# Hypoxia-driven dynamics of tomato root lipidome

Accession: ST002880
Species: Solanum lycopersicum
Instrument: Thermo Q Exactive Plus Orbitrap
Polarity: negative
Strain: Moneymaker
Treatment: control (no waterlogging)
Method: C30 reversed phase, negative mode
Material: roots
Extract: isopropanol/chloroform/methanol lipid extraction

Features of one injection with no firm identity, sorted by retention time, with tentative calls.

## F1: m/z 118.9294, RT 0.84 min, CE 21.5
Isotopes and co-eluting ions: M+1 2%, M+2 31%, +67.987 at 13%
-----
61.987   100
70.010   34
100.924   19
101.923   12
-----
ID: Reads as inorganic or metal-containing ion. Confidence 0.80.

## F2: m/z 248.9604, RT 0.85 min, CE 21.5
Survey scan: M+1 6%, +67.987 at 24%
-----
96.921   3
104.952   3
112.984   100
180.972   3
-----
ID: Reads as inorganic or metal-containing ion. Confidence 0.65.

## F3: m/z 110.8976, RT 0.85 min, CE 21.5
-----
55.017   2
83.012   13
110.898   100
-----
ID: Reads as inorganic or metal-containing ion. This scan alone may not settle the call. Confidence 0.78.

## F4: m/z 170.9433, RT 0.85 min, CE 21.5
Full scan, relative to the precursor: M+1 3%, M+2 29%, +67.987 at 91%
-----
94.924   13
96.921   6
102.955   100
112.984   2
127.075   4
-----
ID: Reads as inorganic or metal-containing ion. Confidence 0.80.

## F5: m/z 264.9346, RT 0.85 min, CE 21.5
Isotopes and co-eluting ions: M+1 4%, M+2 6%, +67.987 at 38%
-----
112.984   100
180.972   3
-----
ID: Reads as inorganic or metal-containing ion. Confidence 0.80.

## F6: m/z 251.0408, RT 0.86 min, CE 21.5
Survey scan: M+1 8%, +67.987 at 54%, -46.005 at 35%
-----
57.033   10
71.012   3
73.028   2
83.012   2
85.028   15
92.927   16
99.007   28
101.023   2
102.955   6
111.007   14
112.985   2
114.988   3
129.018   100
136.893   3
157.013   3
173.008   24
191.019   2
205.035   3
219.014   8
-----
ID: The ion is C8H11O9-.

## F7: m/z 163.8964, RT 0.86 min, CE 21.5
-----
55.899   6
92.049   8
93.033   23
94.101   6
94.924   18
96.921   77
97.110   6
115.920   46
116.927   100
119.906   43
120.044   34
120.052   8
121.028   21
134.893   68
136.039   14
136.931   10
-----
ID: Reads as inorganic or metal-containing ion. Confidence 0.80. The spectrum may be mixed.

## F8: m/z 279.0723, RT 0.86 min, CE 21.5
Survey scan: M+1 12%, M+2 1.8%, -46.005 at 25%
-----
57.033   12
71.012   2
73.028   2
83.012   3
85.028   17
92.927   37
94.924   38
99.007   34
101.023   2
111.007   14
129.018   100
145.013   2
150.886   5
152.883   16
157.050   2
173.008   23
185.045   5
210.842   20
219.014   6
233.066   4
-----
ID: Best ion formula, uncertain: C10H15O9-.

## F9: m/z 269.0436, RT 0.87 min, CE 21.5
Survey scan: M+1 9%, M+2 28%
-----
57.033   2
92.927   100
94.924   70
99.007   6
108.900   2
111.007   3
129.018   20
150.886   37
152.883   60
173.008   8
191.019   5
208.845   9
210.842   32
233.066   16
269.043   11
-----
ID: Best ion formula, uncertain: C9H14ClO7-. This ion alone may not settle the call. Some main peaks are unassigned, so the spectrum may be mixed.

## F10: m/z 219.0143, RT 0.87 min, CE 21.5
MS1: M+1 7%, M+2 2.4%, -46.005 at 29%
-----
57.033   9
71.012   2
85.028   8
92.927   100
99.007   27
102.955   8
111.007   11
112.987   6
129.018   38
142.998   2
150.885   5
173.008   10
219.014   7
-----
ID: Best ion formula, uncertain: C7H7O8-. This ion alone may not settle the call. Some main peaks are unassigned, so the spectrum may be mixed.

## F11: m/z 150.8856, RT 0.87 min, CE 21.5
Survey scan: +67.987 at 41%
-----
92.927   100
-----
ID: Reads as inorganic or metal-containing ion. Confidence 0.80.

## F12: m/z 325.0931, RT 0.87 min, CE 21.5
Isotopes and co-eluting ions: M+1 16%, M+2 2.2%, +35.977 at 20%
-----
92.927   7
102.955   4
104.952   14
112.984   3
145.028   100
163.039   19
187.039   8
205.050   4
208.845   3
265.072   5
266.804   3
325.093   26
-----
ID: The ion is C15H17O8-.

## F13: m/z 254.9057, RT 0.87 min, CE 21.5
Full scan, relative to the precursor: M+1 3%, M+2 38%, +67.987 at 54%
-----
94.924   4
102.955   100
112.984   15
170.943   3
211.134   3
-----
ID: Reads as inorganic or metal-containing ion. Confidence 0.80.

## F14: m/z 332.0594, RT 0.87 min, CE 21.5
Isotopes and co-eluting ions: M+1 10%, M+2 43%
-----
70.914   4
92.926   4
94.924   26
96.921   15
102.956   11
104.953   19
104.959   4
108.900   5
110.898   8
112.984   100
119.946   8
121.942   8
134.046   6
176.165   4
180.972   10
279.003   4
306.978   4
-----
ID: Reads as inorganic or metal-containing ion. Confidence 0.80.

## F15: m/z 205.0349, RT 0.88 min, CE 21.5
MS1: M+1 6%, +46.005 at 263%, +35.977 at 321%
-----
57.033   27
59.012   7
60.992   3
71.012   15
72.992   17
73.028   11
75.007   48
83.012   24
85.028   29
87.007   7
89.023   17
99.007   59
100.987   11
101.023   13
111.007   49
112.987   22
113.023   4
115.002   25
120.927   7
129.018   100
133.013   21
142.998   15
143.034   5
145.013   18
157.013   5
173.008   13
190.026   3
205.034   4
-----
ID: Best ion formula, uncertain: C7H9O7-. This ion alone may not settle the call.

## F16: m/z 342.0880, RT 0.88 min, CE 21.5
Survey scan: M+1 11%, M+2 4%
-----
92.927   17
94.924   7
134.046   100 [C4H8NO4-]
150.886   5
152.883   4
208.845   4
210.842   7
266.804   3
268.801   8
296.082   14 [C11H14N5O3S-]
-----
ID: The ion is C12H16N5O5S-. This scan alone may not settle the call. Confidence 0.98.

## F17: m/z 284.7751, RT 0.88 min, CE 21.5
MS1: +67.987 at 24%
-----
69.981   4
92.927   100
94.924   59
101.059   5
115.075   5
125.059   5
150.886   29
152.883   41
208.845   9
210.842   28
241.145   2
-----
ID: Reads as inorganic or metal-containing ion. Confidence 0.80.

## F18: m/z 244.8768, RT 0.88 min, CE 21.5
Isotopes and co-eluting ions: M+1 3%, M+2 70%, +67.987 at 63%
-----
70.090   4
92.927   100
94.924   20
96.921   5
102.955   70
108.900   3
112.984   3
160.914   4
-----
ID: Reads as inorganic or metal-containing ion. Confidence 0.80.

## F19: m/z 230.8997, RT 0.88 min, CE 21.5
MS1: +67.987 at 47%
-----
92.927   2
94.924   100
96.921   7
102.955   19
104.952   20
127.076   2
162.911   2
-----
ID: Reads as inorganic or metal-containing ion. Confidence 0.80.
